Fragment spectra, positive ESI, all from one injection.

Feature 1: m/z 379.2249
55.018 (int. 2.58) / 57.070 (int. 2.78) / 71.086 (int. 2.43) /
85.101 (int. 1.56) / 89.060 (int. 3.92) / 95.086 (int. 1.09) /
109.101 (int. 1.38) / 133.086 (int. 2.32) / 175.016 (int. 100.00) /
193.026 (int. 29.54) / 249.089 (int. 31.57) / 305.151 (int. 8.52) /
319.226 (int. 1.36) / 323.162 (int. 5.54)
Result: Candidate ion formulas, none certain: C18H36O6P+ (93% of fragment height). The first would be C18H35O6P as [M+H]+. If C18H36O6P+: fragment formulas: 323.162 C14H28O6P+, 305.151 C14H26O5P+, 249.089 C10H18O5P+, 193.026 C6H10O5P+, 175.016 C6H8O4P+. Elutes at 308 s.

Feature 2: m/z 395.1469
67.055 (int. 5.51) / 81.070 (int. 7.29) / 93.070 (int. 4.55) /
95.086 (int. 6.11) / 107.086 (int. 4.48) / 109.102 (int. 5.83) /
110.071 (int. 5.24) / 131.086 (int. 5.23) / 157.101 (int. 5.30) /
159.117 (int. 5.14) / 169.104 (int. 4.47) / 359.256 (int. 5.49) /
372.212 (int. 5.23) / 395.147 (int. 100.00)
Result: Likely formula C21H24O6 ([M+Na]+, ion C21H24NaO6+). Elutes at 308 s.
Peaks: 67.055 C5H7+; 81.070 C6H9+; 93.070 C7H9+; 95.086 C7H11+; 107.086 C8H11+; 109.102 C8H13+; 131.086 C10H11+; 157.101 C12H13+; 159.117 C12H15+; 395.147 precursor

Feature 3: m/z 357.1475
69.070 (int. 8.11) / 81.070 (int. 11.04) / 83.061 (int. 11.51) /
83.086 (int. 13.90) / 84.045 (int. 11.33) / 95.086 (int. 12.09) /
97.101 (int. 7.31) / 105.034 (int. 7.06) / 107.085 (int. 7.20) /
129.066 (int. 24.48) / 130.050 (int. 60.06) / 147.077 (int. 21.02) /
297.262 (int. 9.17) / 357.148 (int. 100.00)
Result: Low-mass fragments fit 147.077 C5H11N2O3+, 130.050 C5H8NO3+, 129.066 C5H9N2O2+, 107.085 C8H11+, 97.101 C7H13+, 95.086 C7H11+, 84.045 C4H6NO+, 83.086 C6H11+, 83.061 C4H7N2+, 81.070 C6H9+, 69.070 C5H9+. Often a marker: 84.045 (glutamate or glutamine fragment); isomers are possible. Candidate ion formulas, none certain: C16H25N2O5S+ (84% of fragment height). Elutes at 308 s.

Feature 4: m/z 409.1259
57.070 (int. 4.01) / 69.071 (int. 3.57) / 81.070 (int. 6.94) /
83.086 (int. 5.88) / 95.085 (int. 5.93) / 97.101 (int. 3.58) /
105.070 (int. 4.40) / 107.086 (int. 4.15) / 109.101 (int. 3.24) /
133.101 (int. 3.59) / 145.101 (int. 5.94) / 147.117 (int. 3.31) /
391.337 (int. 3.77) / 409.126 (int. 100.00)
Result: Ion formula probably C21H22NaO7+. Elutes at 309 s.
Peaks: 57.070 C4H9+; 69.071 C5H9+; 81.070 C6H9+; 83.086 C6H11+; 95.085 C7H11+; 97.101 C7H13+; 105.070 C8H9+; 107.086 C8H11+; 109.101 C8H13+; 133.101 C10H13+; 145.101 C11H13+; 147.117 C11H15+; 409.126 precursor

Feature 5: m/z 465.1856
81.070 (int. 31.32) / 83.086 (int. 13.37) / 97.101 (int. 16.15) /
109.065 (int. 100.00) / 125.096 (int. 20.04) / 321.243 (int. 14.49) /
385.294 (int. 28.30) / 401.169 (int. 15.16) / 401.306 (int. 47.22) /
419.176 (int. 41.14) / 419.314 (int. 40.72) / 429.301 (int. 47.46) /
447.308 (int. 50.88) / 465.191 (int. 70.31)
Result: Precursor loses CH2O2 + H2O to 401.169. Low-mass fragments fit 125.096 C8H13O+, 109.065 C7H9O+, 97.101 C7H13+, 83.086 C6H11+, 81.070 C6H9+. Elutes at 309 s.

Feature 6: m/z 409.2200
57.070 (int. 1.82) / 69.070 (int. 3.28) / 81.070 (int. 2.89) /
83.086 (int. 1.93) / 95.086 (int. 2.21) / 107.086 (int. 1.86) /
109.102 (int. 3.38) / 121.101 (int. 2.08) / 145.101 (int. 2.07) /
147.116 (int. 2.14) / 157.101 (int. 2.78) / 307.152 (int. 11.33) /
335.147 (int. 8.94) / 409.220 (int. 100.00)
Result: Likely formula C20H34O7 ([M+Na]+, ion C20H34NaO7+). Elutes at 310 s.
Peaks: 57.070 C4H9+; 69.070 C5H9+; 81.070 C6H9+; 83.086 C6H11+; 95.086 C7H11+; 107.086 C8H11+; 109.102 C8H13+; 121.101 C9H13+; 145.101 C11H13+; 147.116 C11H15+; 157.101 C12H13+; 307.152 C15H24NaO5+; 335.147 C16H24NaO6+ loss of C4H10O; 409.220 precursor

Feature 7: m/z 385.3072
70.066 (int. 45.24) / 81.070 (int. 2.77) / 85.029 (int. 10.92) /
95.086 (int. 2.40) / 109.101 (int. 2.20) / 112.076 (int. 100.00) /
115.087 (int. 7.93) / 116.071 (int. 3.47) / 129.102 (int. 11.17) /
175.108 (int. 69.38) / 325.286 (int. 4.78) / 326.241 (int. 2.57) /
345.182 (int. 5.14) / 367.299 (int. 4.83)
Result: Likely formula C21H40N2O4 ([M+H]+, ion C21H41N2O4+). Elutes at 311 s.
Peaks: 70.066 C4H8N+; 85.029 C4H5O2+; 112.076 C6H10NO+; 115.087 C5H11N2O+; 129.102 C6H13N2O+; 175.108 C7H15N2O3+; 325.286 C19H37N2O2+ loss of C2H4O2
Ranked candidates for C21H40N2O4 [M+H]+: CCCCCCCCCCCCCC(=O)NCCCC(NC(C)=O)C(=O)O (in silico), p=0.05; CCCCCCCCCCCCCC(=O)NC(CCCNC(C)=O)C(=O)O (in silico), p=0.05; something else, p=0.90

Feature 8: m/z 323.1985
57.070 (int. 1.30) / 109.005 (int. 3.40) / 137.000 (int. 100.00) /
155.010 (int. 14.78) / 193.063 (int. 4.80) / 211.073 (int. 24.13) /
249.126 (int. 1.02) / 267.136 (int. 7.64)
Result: Likely butyl 3-dibutoxyphosphorylpropanoate, CCCCOC(=O)CCP(=O)(OCCCC)OCCCC (C15H31O5P, [M+H]+). Elutes at 312 s.
Peaks: 137.000 C3H6O4P+; 155.010 C3H8O5P+; 193.063 C7H14O4P+; 211.073 C7H16O5P+; 267.136 C11H24O5P+ loss of C4H8
Ranked candidates for C15H31O5P [M+H]+: butyl 3-dibutoxyphosphorylpropanoate, CCCCOC(=O)CCP(=O)(OCCCC)OCCCC, p=0.73; something else, p=0.27

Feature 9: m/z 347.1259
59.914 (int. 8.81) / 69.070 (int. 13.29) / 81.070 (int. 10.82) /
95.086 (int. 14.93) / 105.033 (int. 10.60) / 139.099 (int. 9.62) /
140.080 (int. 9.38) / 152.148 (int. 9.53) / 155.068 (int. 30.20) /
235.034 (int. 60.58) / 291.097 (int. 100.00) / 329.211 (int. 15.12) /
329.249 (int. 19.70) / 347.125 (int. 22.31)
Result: Low-mass fragments fit 95.086 C7H11+, 81.070 C6H9+, 69.070 C5H9+. Elutes at 314 s.

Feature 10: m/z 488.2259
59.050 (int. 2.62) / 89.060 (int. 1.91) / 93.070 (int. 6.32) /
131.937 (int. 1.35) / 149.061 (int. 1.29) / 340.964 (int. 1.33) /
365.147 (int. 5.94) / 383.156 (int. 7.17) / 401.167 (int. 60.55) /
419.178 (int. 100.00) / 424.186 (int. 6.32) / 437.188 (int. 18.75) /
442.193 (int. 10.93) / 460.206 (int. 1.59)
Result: Low-mass fragments fit 93.070 C7H9+. Candidate ion formulas, none certain: C19H39NO11P+ (80% of fragment height). Elutes at 315 s.

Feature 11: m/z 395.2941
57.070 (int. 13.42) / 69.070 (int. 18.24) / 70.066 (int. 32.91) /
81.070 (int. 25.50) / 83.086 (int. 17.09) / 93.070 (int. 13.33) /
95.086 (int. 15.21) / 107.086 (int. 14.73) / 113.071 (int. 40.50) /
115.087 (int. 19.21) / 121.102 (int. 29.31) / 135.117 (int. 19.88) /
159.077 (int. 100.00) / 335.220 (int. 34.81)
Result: Low-mass fragments fit 159.077 C6H11N2O3+, 135.117 C10H15+, 121.102 C9H13+, 115.087 C5H11N2O+, 113.071 C5H9N2O+, 107.086 C8H11+, 95.086 C7H11+, 93.070 C7H9+, 83.086 C6H11+, 81.070 C6H9+, 70.066 C4H8N+, 69.070 C5H9+, 57.070 C4H9+. Often a marker: 70.066 (proline immonium); isomers are possible. Elutes at 315 s.

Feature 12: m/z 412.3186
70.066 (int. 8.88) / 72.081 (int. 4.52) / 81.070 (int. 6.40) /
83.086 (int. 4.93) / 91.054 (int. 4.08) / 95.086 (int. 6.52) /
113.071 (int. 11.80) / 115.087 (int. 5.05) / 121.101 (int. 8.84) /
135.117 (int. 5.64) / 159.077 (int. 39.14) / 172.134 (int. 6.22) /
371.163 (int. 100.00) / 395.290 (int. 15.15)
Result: Tentatively the lipid FA 16:1 amide of citrulline (C22H41N3O4, [M+H]+). Much of the strong signal is not assigned to this ion. Elutes at 315 s.

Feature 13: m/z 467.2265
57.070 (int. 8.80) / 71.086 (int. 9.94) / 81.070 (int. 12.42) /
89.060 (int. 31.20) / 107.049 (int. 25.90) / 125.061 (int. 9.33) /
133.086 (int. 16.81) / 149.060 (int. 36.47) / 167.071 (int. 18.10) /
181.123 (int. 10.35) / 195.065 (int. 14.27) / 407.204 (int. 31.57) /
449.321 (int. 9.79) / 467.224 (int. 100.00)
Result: Low-mass fragments fit 167.071 C9H11O3+, 133.086 C6H13O3+, 107.049 C7H7O+, 89.060 C4H9O2+, 81.070 C6H9+, 71.086 C5H11+, 57.070 C4H9+. Often a marker: 133.086 (polyethylene glycol unit), 89.060 (polyethylene glycol unit); isomers are possible. Elutes at 316 s.

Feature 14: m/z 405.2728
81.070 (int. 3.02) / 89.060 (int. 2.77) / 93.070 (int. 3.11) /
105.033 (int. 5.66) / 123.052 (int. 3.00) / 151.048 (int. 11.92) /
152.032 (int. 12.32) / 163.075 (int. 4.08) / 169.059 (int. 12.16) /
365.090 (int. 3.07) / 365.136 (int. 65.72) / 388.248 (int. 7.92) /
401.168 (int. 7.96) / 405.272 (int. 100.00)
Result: The ion is C21H38N2NaO4+. Elutes at 317 s.

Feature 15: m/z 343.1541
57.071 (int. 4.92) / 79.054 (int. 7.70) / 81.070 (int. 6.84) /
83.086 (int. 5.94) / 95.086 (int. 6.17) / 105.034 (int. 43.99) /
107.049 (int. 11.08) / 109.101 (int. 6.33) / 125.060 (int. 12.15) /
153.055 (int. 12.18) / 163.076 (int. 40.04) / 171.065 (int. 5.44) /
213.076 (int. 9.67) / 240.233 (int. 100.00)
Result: Ion formula probably C20H23O5+. Elutes at 317 s.
Peaks: 57.071 C4H9+; 79.054 C6H7+; 81.070 C6H9+; 83.086 C6H11+; 95.086 C7H11+; 105.034 C7H5O+; 107.049 C7H7O+; 109.101 C8H13+; 125.060 C7H9O2+; 153.055 C8H9O3+; 163.076 C10H11O2+; 171.065 C8H11O4+; 213.076 C10H13O5+

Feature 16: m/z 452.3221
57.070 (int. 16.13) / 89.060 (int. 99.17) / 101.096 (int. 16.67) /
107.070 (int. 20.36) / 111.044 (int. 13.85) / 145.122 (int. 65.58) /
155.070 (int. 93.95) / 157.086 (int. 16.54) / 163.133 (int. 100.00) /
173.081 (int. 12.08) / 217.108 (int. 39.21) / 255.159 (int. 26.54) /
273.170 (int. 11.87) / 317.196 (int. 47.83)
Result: Likely Bis[2-(2-butoxyethoxy)ethyl] hexandioate, CCCCOCCOCCOC(=O)CCCCC(=O)OCCOCCOCCCC (C22H42O8, [M+NH4]+). Elutes at 319 s.
Peaks: 57.070 C4H9+ (piece *CCCC); 89.060 C4H9O2+; 101.096 C6H13O+ (piece *CCOCCCC); 107.070 C4H11O3+; 111.044 C6H7O2+; 145.122 C8H17O2+ (piece *CCOCCOCCCC); 155.070 C8H11O3+; 157.086 C8H13O3+; 163.133 C8H19O3+ (piece *OCCOCCOCCCC); 173.081 C8H13O4+; 217.108 C10H17O5+
Ranked candidates for C22H42O8 [M+NH4]+: Bis[2-(2-butoxyethoxy)ethyl] hexandioate, CCCCOCCOCCOC(=O)CCCCC(=O)OCCOCCOCCCC, p=0.71; bis[2-(2-butoxyethoxy)ethyl] 2-propylpropanedioate, CCCCOCCOCCOC(=O)C(CCC)C(=O)OCCOCCOCCCC, p=0.03; something else, p=0.26

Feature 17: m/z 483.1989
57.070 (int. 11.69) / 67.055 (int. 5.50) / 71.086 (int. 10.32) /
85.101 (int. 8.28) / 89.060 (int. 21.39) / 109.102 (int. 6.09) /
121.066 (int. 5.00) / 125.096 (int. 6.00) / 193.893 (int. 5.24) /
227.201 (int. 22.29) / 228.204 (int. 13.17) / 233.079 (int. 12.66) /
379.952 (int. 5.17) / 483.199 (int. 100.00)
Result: Likely formula C25H32O8 ([M+Na]+, ion C25H32NaO8+). Elutes at 320 s.
Peaks: 57.070 C4H9+; 67.055 C5H7+; 71.086 C5H11+; 85.101 C6H13+; 89.060 C4H9O2+; 109.102 C8H13+; 125.096 C8H13O+; 227.201 C14H27O2+; 233.079 C11H14NaO4+; 483.199 precursor

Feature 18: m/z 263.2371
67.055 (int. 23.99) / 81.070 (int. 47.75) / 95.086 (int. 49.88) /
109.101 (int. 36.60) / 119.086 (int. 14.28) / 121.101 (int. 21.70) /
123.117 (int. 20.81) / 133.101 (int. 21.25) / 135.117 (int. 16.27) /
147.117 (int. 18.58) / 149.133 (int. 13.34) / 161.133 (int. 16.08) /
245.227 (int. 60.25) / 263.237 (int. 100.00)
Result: The ion is C18H31O+. Elutes at 320 s.
Peaks: 67.055 C5H7+; 81.070 C6H9+; 95.086 C7H11+; 109.101 C8H13+; 119.086 C9H11+; 121.101 C9H13+; 123.117 C9H15+; 133.101 C10H13+; 135.117 C10H15+; 147.117 C11H15+; 149.133 C11H17+; 161.133 C12H17+; 245.227 C18H29+ loss of H2O; 263.237 precursor

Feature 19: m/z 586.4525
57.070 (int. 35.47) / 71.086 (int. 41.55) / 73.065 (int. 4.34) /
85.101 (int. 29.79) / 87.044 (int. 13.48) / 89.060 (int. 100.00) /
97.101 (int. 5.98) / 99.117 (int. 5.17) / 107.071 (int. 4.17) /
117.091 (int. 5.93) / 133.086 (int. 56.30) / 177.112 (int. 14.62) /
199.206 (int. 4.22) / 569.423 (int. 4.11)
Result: [M+NH4]+ of C29H60O10; a weak lead is CCCCCCCCCCCOCCOCCOCCOCCOCCOCCOCCOCCOCCO or something close to it. Likely class: Organooxygen compounds. Elutes at 320 s.
Peaks: 57.070 C4H9+; 71.086 C5H11+; 73.065 C4H9O+; 85.101 C6H13+; 87.044 C4H7O2+; 89.060 C4H9O2+; 97.101 C7H13+; 99.117 C7H15+; 107.071 C4H11O3+; 117.091 C6H13O2+; 133.086 C6H13O3+; 177.112 C8H17O4+; 199.206 C13H27O+
Ranked candidates for C29H60O10 [M+NH4]+: CCCCCCCCCCCOCCOCCOCCOCCOCCOCCOCCOCCOCCO, p=0.61; something else, p=0.39

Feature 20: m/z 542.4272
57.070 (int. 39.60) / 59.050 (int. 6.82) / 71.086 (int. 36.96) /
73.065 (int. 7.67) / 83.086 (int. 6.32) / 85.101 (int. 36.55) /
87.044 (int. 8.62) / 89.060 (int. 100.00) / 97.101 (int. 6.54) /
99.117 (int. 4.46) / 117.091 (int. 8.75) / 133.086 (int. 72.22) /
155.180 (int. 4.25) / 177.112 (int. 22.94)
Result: [M+NH4]+ of C27H56O9; a weak lead is CCCCCCCCCCCOCCOCCOCCOCCOCCOCCOCCOCCO or something close to it. Elutes at 320 s.
Peaks: 57.070 C4H9+; 59.050 C3H7O+; 71.086 C5H11+; 73.065 C4H9O+; 83.086 C6H11+; 85.101 C6H13+; 87.044 C4H7O2+; 89.060 C4H9O2+; 97.101 C7H13+; 99.117 C7H15+; 117.091 C6H13O2+; 133.086 C6H13O3+; 155.180 C11H23+; 177.112 C8H17O4+
Ranked candidates for C27H56O9 [M+NH4]+: CCCCCCCCCCCOCCOCCOCCOCCOCCOCCOCCOCCO, p=0.60; something else, p=0.40

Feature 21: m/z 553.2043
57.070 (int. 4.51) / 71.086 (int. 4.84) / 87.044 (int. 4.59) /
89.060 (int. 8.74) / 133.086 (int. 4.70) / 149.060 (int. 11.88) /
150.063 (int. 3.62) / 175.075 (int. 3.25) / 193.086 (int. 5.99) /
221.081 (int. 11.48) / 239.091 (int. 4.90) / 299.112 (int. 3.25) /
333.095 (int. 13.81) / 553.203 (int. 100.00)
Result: Likely formula C28H34O10 ([M+Na]+, ion C28H34NaO10+). Another ion of the same compound would help confirm this. Elutes at 321 s.
Peaks: 57.070 C4H9+; 71.086 C5H11+; 87.044 C4H7O2+; 89.060 C4H9O2+; 133.086 C6H13O3+; 149.060 C9H9O2+; 175.075 C11H11O2+; 193.086 C11H13O3+; 221.081 C12H13O4+; 239.091 C12H15O5+; 299.112 C14H19O7+; 333.095 C15H18NaO7+; 553.203 precursor

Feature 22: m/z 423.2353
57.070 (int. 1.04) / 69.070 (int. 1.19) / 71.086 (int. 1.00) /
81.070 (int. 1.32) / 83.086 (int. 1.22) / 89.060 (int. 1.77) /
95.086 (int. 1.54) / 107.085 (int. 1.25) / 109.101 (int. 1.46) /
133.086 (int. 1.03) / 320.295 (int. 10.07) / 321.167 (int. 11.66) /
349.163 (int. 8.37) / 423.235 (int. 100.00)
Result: The ion is C21H36NaO7+. This scan alone may not settle the call. Elutes at 322 s.
Peaks: 57.070 C4H9+; 69.070 C5H9+; 71.086 C5H11+; 81.070 C6H9+; 83.086 C6H11+; 89.060 C4H9O2+; 95.086 C7H11+; 107.085 C8H11+; 109.101 C8H13+; 133.086 C6H13O3+; 321.167 C16H26NaO5+; 349.163 C17H26NaO6+ loss of C4H10O; 423.235 precursor

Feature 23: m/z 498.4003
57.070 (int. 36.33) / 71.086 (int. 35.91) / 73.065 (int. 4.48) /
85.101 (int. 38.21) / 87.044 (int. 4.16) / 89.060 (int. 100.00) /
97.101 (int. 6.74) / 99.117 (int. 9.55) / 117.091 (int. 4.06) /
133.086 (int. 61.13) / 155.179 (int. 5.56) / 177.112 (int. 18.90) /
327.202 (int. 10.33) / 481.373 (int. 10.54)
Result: [M+NH4]+ of C25H52O8; a weak lead is CCCCCCCCCCCOCCOCCOCCOCCOCCOCCOCCO or something close to it. Elutes at 323 s.
Peaks: 57.070 C4H9+; 71.086 C5H11+; 73.065 C4H9O+; 85.101 C6H13+; 87.044 C4H7O2+; 89.060 C4H9O2+; 97.101 C7H13+; 99.117 C7H15+; 117.091 C6H13O2+; 133.086 C6H13O3+; 155.179 C11H23+; 177.112 C8H17O4+; 327.202 C14H31O8+; 481.373 C25H53O8+ loss of NH3
Ranked candidates for C25H52O8 [M+NH4]+: CCCCCCCCCCCOCCOCCOCCOCCOCCOCCOCCO, p=0.69; something else, p=0.31

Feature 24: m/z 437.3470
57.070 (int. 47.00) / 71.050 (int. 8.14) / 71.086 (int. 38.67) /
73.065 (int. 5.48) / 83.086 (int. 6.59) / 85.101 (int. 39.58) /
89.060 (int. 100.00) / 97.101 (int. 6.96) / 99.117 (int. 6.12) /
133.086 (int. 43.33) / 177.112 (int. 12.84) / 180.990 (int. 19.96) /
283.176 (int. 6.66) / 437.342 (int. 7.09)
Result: [M+H]+ of C23H48O7; a weak lead is CCCCCCCCCCCOCCOCCOCCOCCOCCOCCO or something close to it. Elutes at 323 s.
Peaks: 57.070 C4H9+; 71.050 C4H7O+; 71.086 C5H11+; 73.065 C4H9O+; 83.086 C6H11+; 85.101 C6H13+; 89.060 C4H9O2+; 97.101 C7H13+; 99.117 C7H15+; 133.086 C6H13O3+; 177.112 C8H17O4+; 283.176 C12H27O7+
Ranked candidates for C23H48O7 [M+H]+: CCCCCCCCCCCOCCOCCOCCOCCOCCOCCO, p=0.58; something else, p=0.42

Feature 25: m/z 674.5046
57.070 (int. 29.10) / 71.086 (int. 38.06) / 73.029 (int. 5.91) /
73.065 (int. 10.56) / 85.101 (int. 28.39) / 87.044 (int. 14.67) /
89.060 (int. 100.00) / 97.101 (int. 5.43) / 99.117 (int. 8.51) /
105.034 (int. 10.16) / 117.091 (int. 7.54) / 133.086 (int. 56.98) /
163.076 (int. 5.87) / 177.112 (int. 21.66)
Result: [M+NH4]+ of C33H68O12; a weak lead is CCCCCCCCCCCOCCOCCOCCOCCOCCOCCOCCOCCOCCOCCOCCO or something close to it. Elutes at 324 s.
Peaks: 57.070 C4H9+; 71.086 C5H11+; 73.029 C3H5O2+; 73.065 C4H9O+; 85.101 C6H13+; 87.044 C4H7O2+; 89.060 C4H9O2+; 97.101 C7H13+; 99.117 C7H15+; 105.034 C7H5O+; 117.091 C6H13O2+; 133.086 C6H13O3+; 163.076 C10H11O2+; 177.112 C8H17O4+
Ranked candidates for C33H68O12 [M+NH4]+: CCCCCCCCCCCOCCOCCOCCOCCOCCOCCOCCOCCOCCOCCOCCO, p=0.65; something else, p=0.35

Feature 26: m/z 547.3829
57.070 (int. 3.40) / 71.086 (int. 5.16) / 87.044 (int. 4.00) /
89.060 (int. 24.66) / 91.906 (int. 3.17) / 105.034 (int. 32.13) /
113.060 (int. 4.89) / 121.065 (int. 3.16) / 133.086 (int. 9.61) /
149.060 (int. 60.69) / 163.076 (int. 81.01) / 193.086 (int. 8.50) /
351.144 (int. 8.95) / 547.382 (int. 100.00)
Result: Likely formula C27H56O9 ([M+Na]+, ion C27H56NaO9+). Another ion of the same compound would help confirm this. Elutes at 324 s.
Peaks: 57.070 C4H9+; 71.086 C5H11+; 87.044 C4H7O2+; 89.060 C4H9O2+; 105.034 C7H5O+; 113.060 C6H9O2+; 133.086 C6H13O3+; 149.060 C9H9O2+; 163.076 C10H11O2+; 193.086 C11H13O3+; 547.382 precursor

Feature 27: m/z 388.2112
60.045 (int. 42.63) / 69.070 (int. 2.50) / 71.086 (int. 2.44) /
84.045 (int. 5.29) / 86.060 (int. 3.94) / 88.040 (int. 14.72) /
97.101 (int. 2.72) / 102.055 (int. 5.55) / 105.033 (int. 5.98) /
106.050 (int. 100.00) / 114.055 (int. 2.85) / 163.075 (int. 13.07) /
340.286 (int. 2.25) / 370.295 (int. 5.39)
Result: Ion formula probably C22H30NO5+. This scan alone may not settle the call. Elutes at 325 s.
Peaks: 60.045 C2H6NO+; 84.045 C4H6NO+; 88.040 C3H6NO2+; 102.055 C4H8NO2+; 105.033 C7H5O+; 106.050 C3H8NO3+; 163.075 C10H11O2+

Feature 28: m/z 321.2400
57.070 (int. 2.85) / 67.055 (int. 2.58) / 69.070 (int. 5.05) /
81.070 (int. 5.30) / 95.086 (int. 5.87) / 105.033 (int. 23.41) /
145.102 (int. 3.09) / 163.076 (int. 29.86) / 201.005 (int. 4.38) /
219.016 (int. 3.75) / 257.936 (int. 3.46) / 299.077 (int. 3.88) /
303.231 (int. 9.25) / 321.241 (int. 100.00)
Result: Ion formula probably C18H34NaO3+. Another ion of the same compound would help confirm this. Elutes at 325 s.

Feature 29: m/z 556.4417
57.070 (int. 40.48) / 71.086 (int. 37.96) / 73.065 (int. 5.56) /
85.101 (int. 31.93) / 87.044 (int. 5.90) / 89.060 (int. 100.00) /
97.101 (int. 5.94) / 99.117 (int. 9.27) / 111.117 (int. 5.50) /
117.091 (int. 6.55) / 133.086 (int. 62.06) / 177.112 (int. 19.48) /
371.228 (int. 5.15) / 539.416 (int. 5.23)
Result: [M+NH4]+ of C28H58O9; probably Octaethylene glycol monododecyl ether, CCCCCCCCCCCCOCCOCCOCCOCCOCCOCCOCCOCCO or a near isomer. Likely class: Organooxygen compounds. Elutes at 334 s.
Peaks: 57.070 C4H9+; 71.086 C5H11+; 73.065 C4H9O+; 85.101 C6H13+; 87.044 C4H7O2+; 89.060 C4H9O2+; 97.101 C7H13+; 99.117 C7H15+; 111.117 C8H15+; 117.091 C6H13O2+; 133.086 C6H13O3+; 177.112 C8H17O4+; 371.228 C16H35O9+; 539.416 C28H59O9+ loss of NH3
Ranked candidates for C28H58O9 [M+NH4]+: Octaethylene glycol monododecyl ether, CCCCCCCCCCCCOCCOCCOCCOCCOCCOCCOCCOCCO, p=0.74; something else, p=0.26

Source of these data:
Organism or sample type: Homo sapiens
Instrument: Q Exactive
Study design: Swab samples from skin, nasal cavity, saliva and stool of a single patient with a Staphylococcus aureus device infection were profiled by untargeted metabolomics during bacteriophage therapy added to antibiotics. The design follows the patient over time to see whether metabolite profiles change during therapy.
Sample metadata: treatment: bacteriophage therapy with antibiotics; time: day 13; clinical group: Staphylococcus aureus device infection; method: C18 reverse phase, positive ESI, Q Exactive; extract: ethanol-water (1:1); material: skin swab
Dataset: Bacteriophage
